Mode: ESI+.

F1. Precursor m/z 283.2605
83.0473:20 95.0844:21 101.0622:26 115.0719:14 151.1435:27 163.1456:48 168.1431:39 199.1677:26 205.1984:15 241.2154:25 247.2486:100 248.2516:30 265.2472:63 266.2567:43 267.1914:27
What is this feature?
The ion is C18H35O2+. This scan alone may not settle the call. Much of the strong signal is not assigned to this ion. Retention 385 s.

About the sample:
Source: Homo sapiens
Instrument: maXis
Preparation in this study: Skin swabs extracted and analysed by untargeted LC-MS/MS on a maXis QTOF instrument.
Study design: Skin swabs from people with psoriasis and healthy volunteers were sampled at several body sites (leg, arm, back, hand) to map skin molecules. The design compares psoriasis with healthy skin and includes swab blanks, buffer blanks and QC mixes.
Material: skin swab
Clinical group: healthy
Data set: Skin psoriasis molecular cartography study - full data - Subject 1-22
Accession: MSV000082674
